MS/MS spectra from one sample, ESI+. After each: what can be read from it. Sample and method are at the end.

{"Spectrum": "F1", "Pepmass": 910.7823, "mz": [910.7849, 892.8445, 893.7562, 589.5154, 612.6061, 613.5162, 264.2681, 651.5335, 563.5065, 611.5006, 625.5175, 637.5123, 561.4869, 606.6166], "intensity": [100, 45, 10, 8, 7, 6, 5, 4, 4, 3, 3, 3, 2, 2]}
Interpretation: Composition C58H104NO6+; not identified further. Retention time: 10.2 min.

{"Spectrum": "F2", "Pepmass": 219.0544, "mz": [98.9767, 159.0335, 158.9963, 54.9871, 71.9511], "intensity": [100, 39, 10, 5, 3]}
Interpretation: Likely metal adduct ion. Confidence 0.60. Retention time: 8.6 min.

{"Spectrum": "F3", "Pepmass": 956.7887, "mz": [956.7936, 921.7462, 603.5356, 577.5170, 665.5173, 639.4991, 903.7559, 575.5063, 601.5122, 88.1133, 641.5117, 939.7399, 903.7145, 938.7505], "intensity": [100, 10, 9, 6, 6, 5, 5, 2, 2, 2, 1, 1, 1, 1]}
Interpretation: Ion formula probably C59H106NO8+. Confidence 0.59. Retention time: 8.9 min.
Peaks:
- 575.5063 = C37H67O4+
- 577.5170 = C37H69O4+
- 601.5122 = C38H67NO4+•
- 603.5356 = C39H71O4+
- 639.4991 = C41H67O5+
- 641.5117 = C41H69O5+
- 903.7559 = C55H101NO8+•
- 956.7936 = C59H106NO8+ precursor

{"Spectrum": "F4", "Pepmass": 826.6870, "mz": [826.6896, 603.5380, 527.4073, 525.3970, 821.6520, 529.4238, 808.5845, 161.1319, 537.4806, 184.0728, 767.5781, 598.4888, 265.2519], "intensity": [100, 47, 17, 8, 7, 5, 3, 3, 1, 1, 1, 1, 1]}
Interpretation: Ion formula probably C52H92NO6+. Retention time: 9.6 min.
Peaks:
- 161.1319 = C12H17+
- 525.3970 = C34H53O4+
- 527.4073 = C34H55O4+
- 529.4238 = C34H57O4+
- 603.5380 = C39H71O4+
- 826.6896 = C52H92NO6+ precursor

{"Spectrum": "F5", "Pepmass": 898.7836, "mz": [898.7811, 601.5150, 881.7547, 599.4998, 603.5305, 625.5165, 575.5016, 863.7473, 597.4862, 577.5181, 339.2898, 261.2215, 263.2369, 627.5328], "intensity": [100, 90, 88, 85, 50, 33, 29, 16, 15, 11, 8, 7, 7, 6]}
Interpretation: Composition C57H104NO6+; not identified further. Retention time: 10.3 min.

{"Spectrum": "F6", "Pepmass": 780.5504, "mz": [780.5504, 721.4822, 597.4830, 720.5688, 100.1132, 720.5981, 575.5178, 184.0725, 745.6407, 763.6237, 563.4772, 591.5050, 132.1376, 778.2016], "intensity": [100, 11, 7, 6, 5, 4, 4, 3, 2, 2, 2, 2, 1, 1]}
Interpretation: Likely the lipid PC 36:5 (C44H78NO8P, [M+H]+). Confidence 0.82. Retention time: 8.4 min.
Peaks:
- 100.1132 = C6H14N+
- 132.1376 = C7H18NO+
- 184.0725 = C9H12O4+•
- 721.4822 = C41H70O8P+
- 780.5504 = C44H79NO8P+ precursor

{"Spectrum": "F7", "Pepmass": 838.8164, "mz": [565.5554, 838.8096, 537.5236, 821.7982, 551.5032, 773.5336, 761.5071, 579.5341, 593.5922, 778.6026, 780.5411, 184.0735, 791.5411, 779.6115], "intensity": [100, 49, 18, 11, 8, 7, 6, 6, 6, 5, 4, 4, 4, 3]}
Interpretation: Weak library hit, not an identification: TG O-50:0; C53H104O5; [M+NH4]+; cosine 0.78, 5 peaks. Retention time: 11.2 min.

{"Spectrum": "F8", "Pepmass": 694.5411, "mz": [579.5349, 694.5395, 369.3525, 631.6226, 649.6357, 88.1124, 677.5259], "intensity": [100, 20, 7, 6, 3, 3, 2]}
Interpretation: Likely inorganic or metal-containing ion. Confidence 0.80. Retention time: 8.5 min.

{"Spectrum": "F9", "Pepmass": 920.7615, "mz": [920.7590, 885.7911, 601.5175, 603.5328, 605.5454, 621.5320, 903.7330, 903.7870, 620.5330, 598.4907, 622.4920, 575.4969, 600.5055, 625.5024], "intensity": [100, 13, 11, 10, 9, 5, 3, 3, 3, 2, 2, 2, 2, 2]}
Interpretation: Ion formula probably C59H100NO6+. The selected precursor is its M+2 isotope peak. Retention time: 9.7 min.

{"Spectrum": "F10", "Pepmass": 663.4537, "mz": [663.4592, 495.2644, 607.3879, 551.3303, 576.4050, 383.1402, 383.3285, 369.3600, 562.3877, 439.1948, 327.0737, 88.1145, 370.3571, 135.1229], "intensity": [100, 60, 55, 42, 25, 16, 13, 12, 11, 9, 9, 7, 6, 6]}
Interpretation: Ion formula probably C42H64O4P+. This spectrum alone may not be enough to confirm it. Retention time: 9.2 min.

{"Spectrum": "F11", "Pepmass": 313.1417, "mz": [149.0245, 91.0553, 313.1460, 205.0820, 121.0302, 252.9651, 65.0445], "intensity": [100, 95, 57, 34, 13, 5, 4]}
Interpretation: Likely Benzyl butyl phthalate, CCCCOC(=O)c1ccccc1C(=O)OCc1ccccc1 or a close isomer (C19H20O4, [M+H]+). Likely class: Benzene and substituted derivatives. Confidence 0.81. Retention time: 9.0 min.
Structure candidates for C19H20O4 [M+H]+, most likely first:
- Benzyl butyl phthalate, CCCCOC(=O)c1ccccc1C(=O)OCc1ccccc1 0.45
- not listed 0.55
Peaks:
- 91.0553 = C7H7+
- 149.0245 = C8H5O3+
- 313.1460 = C19H21O4+ precursor

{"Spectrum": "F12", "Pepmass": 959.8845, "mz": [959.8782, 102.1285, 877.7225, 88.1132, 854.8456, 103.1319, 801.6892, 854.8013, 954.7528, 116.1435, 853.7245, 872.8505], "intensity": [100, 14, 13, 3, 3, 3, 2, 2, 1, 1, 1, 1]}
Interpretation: Low-mass fragments fit 116.1435 C7H18N+, 102.1285 C6H16N+, 88.1132 C5H14N+. Retention time: 10.3 min.

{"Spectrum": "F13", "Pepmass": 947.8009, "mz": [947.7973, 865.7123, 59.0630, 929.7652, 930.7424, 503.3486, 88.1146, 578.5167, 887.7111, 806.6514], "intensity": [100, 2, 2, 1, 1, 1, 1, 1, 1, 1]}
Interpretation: Ion formula probably C57H107N2O8+. This ion alone may not settle the call. Confidence 0.62. Retention time: 8.8 min.
Peaks:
- 503.3486 = C29H47N2O5+
- 578.5167 = C36H68NO4+
- 806.6514 = C48H88NO8+
- 865.7123 = C55H95NO6+•
- 929.7652 = C57H103NO8+•
- 947.7973 = C57H107N2O8+ precursor

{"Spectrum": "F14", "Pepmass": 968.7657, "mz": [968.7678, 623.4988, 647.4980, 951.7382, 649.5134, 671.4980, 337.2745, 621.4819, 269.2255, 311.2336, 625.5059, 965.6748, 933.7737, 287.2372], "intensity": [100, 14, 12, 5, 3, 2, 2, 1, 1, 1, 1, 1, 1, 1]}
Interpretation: Ion formula probably C63H102NO6+. A better scan would help confirm this. Retention time: 9.8 min.

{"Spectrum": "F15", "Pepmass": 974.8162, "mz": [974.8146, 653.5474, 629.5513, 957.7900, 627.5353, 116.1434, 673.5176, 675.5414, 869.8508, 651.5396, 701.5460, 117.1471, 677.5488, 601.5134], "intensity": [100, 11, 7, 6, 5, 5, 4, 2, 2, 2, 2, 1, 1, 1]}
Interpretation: Composition C63H108NO6+; not identified further. Likely class: Glycerolipids. Confidence 0.98. Retention time: 10.4 min.
Peaks:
- 627.5353 = C41H71O4+
- 629.5513 = C41H73O4+
- 651.5396 = C43H71O4+
- 673.5176 = C45H69O4+
- 675.5414 = C41H73NO6+•
- 677.5488 = C45H73O4+
- 957.7900 = C63H105O6+
- 974.8146 = C63H108NO6+ precursor

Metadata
Source: Rattus norvegicus
Study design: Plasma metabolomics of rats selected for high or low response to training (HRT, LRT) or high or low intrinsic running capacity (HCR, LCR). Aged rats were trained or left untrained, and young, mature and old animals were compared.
Sample metadata: method: RP LC-QTOF; material: plasma
Project: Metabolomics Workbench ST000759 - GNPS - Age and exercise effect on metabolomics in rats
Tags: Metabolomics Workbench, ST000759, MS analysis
